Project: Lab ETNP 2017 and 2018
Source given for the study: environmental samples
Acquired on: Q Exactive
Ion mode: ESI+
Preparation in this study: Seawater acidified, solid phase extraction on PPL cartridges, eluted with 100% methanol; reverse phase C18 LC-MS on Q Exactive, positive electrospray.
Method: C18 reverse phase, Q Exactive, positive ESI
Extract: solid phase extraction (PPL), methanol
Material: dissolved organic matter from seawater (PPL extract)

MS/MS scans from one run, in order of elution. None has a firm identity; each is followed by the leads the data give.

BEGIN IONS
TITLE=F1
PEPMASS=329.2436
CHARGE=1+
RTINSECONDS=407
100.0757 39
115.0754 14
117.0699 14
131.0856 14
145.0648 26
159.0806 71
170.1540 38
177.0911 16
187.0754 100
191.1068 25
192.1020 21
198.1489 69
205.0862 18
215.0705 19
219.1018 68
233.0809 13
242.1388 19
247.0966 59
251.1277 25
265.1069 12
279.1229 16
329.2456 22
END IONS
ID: Ion formula C17H33N2O4+; adduct and structure open. This scan alone may not settle the call. Some main peaks are unassigned, so the spectrum may be mixed.

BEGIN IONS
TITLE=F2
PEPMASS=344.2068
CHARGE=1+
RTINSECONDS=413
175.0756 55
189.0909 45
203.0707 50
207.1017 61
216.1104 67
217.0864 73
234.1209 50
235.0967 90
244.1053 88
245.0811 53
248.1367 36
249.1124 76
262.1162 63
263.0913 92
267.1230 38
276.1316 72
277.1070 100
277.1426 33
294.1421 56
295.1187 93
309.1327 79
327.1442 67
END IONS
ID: Best ion formula, uncertain: C17H30NO6+. This scan alone may not settle the call. Some main peaks are unassigned, so the spectrum may be mixed.

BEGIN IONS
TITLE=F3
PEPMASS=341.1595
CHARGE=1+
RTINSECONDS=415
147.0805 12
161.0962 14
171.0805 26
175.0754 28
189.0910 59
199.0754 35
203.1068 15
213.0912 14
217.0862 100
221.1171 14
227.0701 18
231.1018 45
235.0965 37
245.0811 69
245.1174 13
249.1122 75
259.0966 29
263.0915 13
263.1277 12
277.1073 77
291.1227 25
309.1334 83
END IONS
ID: Likely formula C17H24O7 ([M+H]+, ion C17H25O7+). (p = 0.98).
Peak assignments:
- 147.0805 C10H11O+
- 161.0962 C11H13O+
- 171.0805 C12H11O+
- 175.0754 C11H11O2+
- 189.0910 C12H13O2+
- 203.1068 C13H15O2+
- 213.0912 C14H13O2+
- 221.1171 C13H17O3+
- 227.0701 C14H11O3+
- 231.1018 C14H15O3+
- 235.0965 C13H15O4+
- 245.0811 C14H13O4+ (C3H12O3 lost)
- 245.1174 C15H17O3+ (C2H8O4 lost)
- 249.1122 C14H17O4+ (C3H8O3 lost)
- 259.0966 C15H15O4+ (C2H10O3 lost)
- 263.0915 C14H15O5+ (C3H10O2 lost)
- 263.1277 C15H19O4+ (C2H6O3 lost)
- 277.1073 C15H17O5+ (C2H8O2 lost)
- 291.1227 C16H19O5+ (CH6O2 lost)
- 309.1334 C16H21O6+ (CH4O lost)

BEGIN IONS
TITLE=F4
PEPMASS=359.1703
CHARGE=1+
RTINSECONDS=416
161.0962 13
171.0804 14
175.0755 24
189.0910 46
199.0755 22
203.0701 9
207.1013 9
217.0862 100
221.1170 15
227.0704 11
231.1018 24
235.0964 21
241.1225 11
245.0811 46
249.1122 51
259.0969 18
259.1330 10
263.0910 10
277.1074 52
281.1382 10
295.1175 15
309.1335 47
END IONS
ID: Likely formula C17H26O8 ([M+H]+, ion C17H27O8+). (p = 0.90).
Peak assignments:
- 161.0962 C11H13O+
- 171.0804 C12H11O+
- 175.0755 C11H11O2+
- 189.0910 C12H13O2+
- 207.1013 C12H15O3+
- 221.1170 C13H17O3+
- 227.0704 C14H11O3+
- 231.1018 C14H15O3+
- 241.1225 C16H17O2+
- 245.0811 C14H13O4+
- 249.1122 C14H17O4+
- 259.0969 C15H15O4+
- 259.1330 C16H19O3+
- 263.0910 C14H15O5+ (C3H12O3 lost)
- 277.1074 C15H17O5+ (C2H10O3 lost)
- 281.1382 C15H21O5+ (C2H6O3 lost)
- 295.1175 C15H19O6+ (C2H8O2 lost)
- 309.1335 C16H21O6+ (CH6O2 lost)

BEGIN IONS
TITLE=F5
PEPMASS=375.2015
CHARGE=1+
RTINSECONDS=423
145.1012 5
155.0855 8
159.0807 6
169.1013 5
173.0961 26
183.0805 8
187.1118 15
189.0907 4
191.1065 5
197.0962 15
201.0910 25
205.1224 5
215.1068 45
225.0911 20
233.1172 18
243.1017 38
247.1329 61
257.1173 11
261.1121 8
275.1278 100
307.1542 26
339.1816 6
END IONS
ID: Likely formula C18H30O8 ([M+H]+, ion C18H31O8+). (p = 0.88).
Peak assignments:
- 145.1012 C11H13+
- 155.0855 C12H11+
- 159.0807 C11H11O+
- 169.1013 C13H13+
- 173.0961 C12H13O+
- 183.0805 C13H11O+
- 187.1118 C13H15O+
- 189.0907 C12H13O2+
- 191.1065 C12H15O2+
- 197.0962 C14H13O+
- 201.0910 C13H13O2+
- 205.1224 C13H17O2+
- 243.1017 C15H15O3+
- 247.1329 C15H19O3+
- 257.1173 C16H17O3+
- 261.1121 C15H17O4+
- 275.1278 C16H19O4+
- 307.1542 C17H23O5+ (CH8O3 lost)

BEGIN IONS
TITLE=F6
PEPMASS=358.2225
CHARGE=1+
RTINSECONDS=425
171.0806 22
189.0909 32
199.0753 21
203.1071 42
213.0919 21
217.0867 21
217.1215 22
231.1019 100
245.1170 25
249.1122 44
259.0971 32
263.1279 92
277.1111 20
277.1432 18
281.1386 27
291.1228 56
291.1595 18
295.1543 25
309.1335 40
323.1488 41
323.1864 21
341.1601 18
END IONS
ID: Likely formula C18H28O6 ([M+NH4]+, ion C18H32NO6+).

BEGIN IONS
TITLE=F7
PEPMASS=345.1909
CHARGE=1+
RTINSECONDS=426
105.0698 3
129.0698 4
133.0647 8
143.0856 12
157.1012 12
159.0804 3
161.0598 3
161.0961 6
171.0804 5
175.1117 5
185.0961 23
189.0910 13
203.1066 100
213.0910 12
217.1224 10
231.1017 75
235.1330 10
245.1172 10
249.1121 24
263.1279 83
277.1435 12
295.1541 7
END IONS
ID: Likely formula C17H28O7 ([M+H]+, ion C17H29O7+). (p = 0.88).
Peak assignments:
- 133.0647 C9H9O+
- 143.0856 C11H11+
- 157.1012 C12H13+
- 161.0961 C11H13O+
- 171.0804 C12H11O+
- 175.1117 C12H15O+
- 185.0961 C13H13O+
- 189.0910 C12H13O2+
- 213.0910 C14H13O2+
- 217.1224 C14H17O2+
- 231.1017 C14H15O3+
- 235.1330 C14H19O3+
- 245.1172 C15H17O3+
- 249.1121 C14H17O4+ (C3H12O3 lost)
- 263.1279 C15H19O4+ (C2H10O3 lost)
- 277.1435 C16H21O4+ (CH8O3 lost)
- 295.1541 C16H23O5+ (CH6O2 lost)

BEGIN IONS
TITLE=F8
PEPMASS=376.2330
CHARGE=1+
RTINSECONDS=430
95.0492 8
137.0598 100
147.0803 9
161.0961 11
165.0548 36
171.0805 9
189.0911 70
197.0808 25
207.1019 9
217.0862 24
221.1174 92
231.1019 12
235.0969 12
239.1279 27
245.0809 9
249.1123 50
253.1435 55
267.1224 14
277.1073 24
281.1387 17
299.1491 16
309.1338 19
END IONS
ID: Likely formula C18H30O7 ([M+NH4]+, ion C18H34NO7+). Some main peaks are unassigned, so the spectrum may be mixed.

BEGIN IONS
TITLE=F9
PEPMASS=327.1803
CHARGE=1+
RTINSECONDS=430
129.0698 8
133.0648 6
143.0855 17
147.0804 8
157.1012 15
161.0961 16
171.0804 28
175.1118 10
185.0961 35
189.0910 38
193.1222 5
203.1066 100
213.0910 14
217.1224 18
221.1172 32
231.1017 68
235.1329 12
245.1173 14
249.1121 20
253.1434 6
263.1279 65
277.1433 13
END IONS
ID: Likely formula C17H26O6 ([M+H]+, ion C17H27O6+). (p = 0.98).
Peak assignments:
- 129.0698 C10H9+
- 133.0648 C9H9O+
- 143.0855 C11H11+
- 147.0804 C10H11O+
- 157.1012 C12H13+
- 161.0961 C11H13O+
- 171.0804 C12H11O+
- 175.1118 C12H15O+
- 193.1222 C12H17O2+
- 213.0910 C14H13O2+
- 217.1224 C14H17O2+
- 221.1172 C13H17O3+
- 231.1017 C14H15O3+ (C3H12O3 lost)
- 235.1329 C14H19O3+ (C3H8O3 lost)
- 245.1173 C15H17O3+ (C2H10O3 lost)
- 249.1121 C14H17O4+ (C3H10O2 lost)
- 253.1434 C14H21O4+ (C3H6O2 lost)
- 263.1279 C15H19O4+ (C2H8O2 lost)
- 277.1433 C16H21O4+ (CH6O2 lost)

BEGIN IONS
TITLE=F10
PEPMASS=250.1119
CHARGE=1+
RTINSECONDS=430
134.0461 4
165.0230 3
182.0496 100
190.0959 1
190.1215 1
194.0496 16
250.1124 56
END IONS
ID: Tentatively N-(3-methylbut-2-enyl)-2-methylsulfanyl-7H-purin-6-amine, CSc1nc(NCC=C(C)C)c2[nH]cnc2n1 (C11H15N5S, [M+H]+). (p = 0.61).
Ranked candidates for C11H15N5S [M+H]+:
- N-(3-methylbut-2-enyl)-2-methylsulfanyl-7H-purin-6-amine, CSc1nc(NCC=C(C)C)c2[nH]cnc2n1 0.61
- something else 0.39
Peak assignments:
- 134.0461 C5H4N5+
- 182.0496 C6H8N5S+ (C5H8 lost)
- 194.0496 C7H8N5S+ (C4H8 lost)
- 250.1124 C11H16N5S+ (precursor)

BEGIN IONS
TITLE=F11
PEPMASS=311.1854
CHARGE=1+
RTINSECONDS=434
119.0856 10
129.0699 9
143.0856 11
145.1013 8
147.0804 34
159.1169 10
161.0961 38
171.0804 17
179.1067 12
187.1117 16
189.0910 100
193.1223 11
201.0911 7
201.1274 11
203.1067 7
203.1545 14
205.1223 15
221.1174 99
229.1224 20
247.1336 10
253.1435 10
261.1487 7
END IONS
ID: Best ion formula, uncertain: C17H27O5+. (p = 0.52).
Peak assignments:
- 119.0856 C9H11+
- 129.0699 C10H9+
- 143.0856 C11H11+
- 145.1013 C11H13+
- 147.0804 C10H11O+
- 159.1169 C12H15+
- 161.0961 C11H13O+
- 171.0804 C12H11O+
- 179.1067 C11H15O2+
- 193.1223 C12H17O2+
- 201.1274 C14H17O+
- 205.1223 C13H17O2+
- 221.1174 C13H17O3+ (C4H10O2 lost)
- 229.1224 C15H17O2+ (C2H10O3 lost)
- 247.1336 C15H19O3+ (C2H8O2 lost)
- 253.1435 C14H21O4+ (C3H6O lost)
- 261.1487 C16H21O3+ (CH6O2 lost)

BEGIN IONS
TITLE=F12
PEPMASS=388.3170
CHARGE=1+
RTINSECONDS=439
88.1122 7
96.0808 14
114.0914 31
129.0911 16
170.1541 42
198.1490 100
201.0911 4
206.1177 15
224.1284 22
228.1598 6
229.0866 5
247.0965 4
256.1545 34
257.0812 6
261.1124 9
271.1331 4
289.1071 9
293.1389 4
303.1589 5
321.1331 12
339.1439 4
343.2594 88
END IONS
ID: Best ion formula, uncertain: C20H42N3O4+. (p = 0.55).
Peak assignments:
- 88.1122 C5H14N+
- 96.0808 C6H10N+
- 114.0914 C6H12NO+
- 129.0911 C7H13O2+
- 170.1541 C10H20NO+
- 198.1490 C11H20NO2+
- 201.0911 C13H13O2+
- 206.1177 C12H16NO2+
- 228.1598 C12H22NO3+
- 343.2594 C18H35N2O4+ (C2H7N lost)

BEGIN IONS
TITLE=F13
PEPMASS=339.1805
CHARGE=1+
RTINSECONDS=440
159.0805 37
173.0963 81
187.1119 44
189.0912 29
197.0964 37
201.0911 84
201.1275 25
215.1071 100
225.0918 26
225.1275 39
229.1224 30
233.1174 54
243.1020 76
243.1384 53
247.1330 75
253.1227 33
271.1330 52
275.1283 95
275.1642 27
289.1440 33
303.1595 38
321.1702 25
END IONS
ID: Likely formula C18H26O6 ([M+H]+, ion C18H27O6+). (p = 0.88).
Peak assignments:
- 159.0805 C11H11O+
- 173.0963 C12H13O+
- 187.1119 C13H15O+
- 189.0912 C12H13O2+
- 201.1275 C14H17O+
- 225.0918 C15H13O2+
- 225.1275 C16H17O+
- 229.1224 C15H17O2+
- 233.1174 C14H17O3+
- 243.1020 C15H15O3+ (C3H12O3 lost)
- 243.1384 C16H19O2+ (C2H8O4 lost)
- 247.1330 C15H19O3+ (C3H8O3 lost)
- 253.1227 C17H17O2+ (CH10O4 lost)
- 271.1330 C17H19O3+ (CH8O3 lost)
- 275.1283 C16H19O4+ (C2H8O2 lost)
- 275.1642 C17H23O3+ (CH2O2 + H2O lost)
- 289.1440 C17H21O4+ (CH6O2 lost)
- 303.1595 C18H23O4+ (2 H2O lost)
- 321.1702 C18H25O5+ (H2O lost)

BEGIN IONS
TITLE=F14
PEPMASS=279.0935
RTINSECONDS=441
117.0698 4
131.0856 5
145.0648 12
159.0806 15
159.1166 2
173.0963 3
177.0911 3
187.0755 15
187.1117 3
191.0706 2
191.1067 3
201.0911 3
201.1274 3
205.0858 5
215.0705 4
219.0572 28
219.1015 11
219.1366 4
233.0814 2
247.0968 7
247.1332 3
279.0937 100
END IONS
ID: Best ion formula, uncertain: C18H16OP+. This scan alone may not settle the call.

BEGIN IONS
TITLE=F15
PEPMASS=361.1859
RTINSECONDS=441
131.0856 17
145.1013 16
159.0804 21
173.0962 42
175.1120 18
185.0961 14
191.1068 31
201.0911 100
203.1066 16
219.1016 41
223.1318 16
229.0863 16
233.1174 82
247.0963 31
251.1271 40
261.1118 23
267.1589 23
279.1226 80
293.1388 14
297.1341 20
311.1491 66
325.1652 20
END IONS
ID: Likely formula C17H28O8 ([M+H]+, ion C17H29O8+). (p = 0.75).
Peak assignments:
- 131.0856 C10H11+
- 145.1013 C11H13+
- 159.0804 C11H11O+
- 173.0962 C12H13O+
- 175.1120 C12H15O+
- 185.0961 C13H13O+
- 191.1068 C12H15O2+
- 229.0863 C14H13O3+
- 233.1174 C14H17O3+
- 247.0963 C14H15O4+
- 251.1271 C14H19O4+
- 261.1118 C15H17O4+
- 267.1589 C15H23O4+ (C2H6O4 lost)
- 279.1226 C15H19O5+ (C2H10O3 lost)
- 293.1388 C16H21O5+ (CH8O3 lost)
- 297.1341 C15H21O6+ (C2H8O2 lost)
- 311.1491 C16H23O6+ (CH6O2 lost)
- 325.1652 C17H25O6+ (2 H2O lost)

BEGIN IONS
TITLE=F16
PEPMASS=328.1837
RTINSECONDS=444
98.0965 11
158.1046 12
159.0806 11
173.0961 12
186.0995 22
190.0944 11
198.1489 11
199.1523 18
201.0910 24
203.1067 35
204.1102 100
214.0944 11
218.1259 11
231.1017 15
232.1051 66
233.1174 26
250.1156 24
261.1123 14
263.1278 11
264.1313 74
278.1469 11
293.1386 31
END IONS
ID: Ion formula C17H27O6+; adduct and structure open. What was isolated is the M+1 isotope of that ion.

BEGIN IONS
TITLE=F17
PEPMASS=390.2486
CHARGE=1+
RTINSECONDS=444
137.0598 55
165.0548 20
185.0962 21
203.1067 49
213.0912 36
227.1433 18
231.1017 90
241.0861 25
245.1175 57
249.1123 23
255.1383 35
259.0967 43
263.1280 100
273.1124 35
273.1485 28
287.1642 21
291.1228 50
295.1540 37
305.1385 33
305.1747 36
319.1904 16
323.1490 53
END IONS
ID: Small ions: 137.0598 C8H9O2+.

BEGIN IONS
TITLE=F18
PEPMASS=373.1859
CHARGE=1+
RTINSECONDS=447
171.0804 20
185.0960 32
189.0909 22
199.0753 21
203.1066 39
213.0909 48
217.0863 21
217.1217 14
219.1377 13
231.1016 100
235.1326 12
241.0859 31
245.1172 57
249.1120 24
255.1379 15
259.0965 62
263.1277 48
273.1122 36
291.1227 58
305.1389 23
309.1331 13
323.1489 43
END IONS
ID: Likely formula C18H28O8 ([M+H]+, ion C18H29O8+). (p = 0.75).
Peak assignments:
- 171.0804 C12H11O+
- 185.0960 C13H13O+
- 189.0909 C12H13O2+
- 199.0753 C13H11O2+
- 203.1066 C13H15O2+
- 219.1377 C14H19O2+
- 235.1326 C14H19O3+
- 241.0859 C15H13O3+
- 245.1172 C15H17O3+
- 255.1379 C17H19O2+
- 259.0965 C15H15O4+
- 263.1277 C15H19O4+
- 273.1122 C16H17O4+
- 291.1227 C16H19O5+ (C2H10O3 lost)
- 305.1389 C17H21O5+ (CH8O3 lost)
- 309.1331 C16H21O6+ (C2H8O2 lost)
- 323.1489 C17H23O6+ (CH6O2 lost)

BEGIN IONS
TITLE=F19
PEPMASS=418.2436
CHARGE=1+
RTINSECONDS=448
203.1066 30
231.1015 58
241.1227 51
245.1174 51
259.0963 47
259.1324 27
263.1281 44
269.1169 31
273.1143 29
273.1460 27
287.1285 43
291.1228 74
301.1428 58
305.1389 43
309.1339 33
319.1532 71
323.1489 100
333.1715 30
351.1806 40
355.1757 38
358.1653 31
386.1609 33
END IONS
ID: Reads as calcium adduct ion (CaC15H39N4O5Na+). (p = 0.56)

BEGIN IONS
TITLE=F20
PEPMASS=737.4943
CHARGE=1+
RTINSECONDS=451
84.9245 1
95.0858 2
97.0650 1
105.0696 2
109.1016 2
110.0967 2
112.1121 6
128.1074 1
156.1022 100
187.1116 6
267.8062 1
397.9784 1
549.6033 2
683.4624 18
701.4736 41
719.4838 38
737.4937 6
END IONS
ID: Best ion formula, uncertain: C40H69N2O10+. (p = 0.79).
Peak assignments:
- 112.1121 C7H14N+
- 156.1022 C8H14NO2+
- 187.1116 C13H15O+
- 683.4624 C40H63N2O7+ (3 H2O lost)
- 701.4736 C40H65N2O8+ (2 H2O lost)
- 719.4838 C40H67N2O9+ (H2O lost)
- 737.4937 C40H69N2O10+ (precursor)

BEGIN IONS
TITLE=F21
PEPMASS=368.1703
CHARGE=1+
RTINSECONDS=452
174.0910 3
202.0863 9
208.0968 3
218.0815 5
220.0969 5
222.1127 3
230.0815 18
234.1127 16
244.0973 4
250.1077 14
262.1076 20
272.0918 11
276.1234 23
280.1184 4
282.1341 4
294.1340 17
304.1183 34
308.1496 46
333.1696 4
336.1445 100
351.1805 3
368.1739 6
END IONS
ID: Likely formula C18H25NO7 ([M+H]+, ion C18H26NO7+). (p = 0.84).
Peak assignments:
- 202.0863 C12H12NO2+
- 218.0815 C12H12NO3+
- 220.0969 C12H14NO3+
- 234.1127 C13H16NO3+
- 250.1077 C13H16NO4+
- 262.1076 C14H16NO4+
- 272.0918 C15H14NO4+ (C3H12O3 lost)
- 276.1234 C15H18NO4+ (C3H8O3 lost)
- 294.1340 C15H20NO5+ (C3H6O2 lost)
- 304.1183 C16H18NO5+ (C2H8O2 lost)
- 308.1496 C16H22NO5+ (C2H4O2 lost)
- 336.1445 C17H22NO6+ (CH4O lost)
- 368.1739 C18H26NO7+ (precursor)

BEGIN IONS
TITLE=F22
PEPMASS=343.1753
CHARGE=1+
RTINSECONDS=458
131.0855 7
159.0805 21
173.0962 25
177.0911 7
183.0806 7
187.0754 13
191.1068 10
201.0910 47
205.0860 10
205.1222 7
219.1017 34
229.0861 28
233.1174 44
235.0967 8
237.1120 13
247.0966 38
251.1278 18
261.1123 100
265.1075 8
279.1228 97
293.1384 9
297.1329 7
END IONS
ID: Likely formula C17H26O7 ([M+H]+, ion C17H27O7+). (p = 0.87).
Peak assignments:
- 131.0855 C10H11+
- 159.0805 C11H11O+
- 173.0962 C12H13O+
- 177.0911 C11H13O2+
- 183.0806 C13H11O+
- 187.0754 C12H11O2+
- 191.1068 C12H15O2+
- 205.1222 C13H17O2+
- 229.0861 C14H13O3+
- 233.1174 C14H17O3+
- 237.1120 C13H17O4+
- 247.0966 C14H15O4+ (C3H12O3 lost)
- 251.1278 C14H19O4+ (C3H8O3 lost)
- 261.1123 C15H17O4+ (C2H10O3 lost)
- 265.1075 C14H17O5+ (C3H10O2 lost)
- 279.1228 C15H19O5+ (C2H8O2 lost)
- 293.1384 C16H21O5+ (CH6O2 lost)
- 297.1329 C15H21O6+ (C2H6O lost)
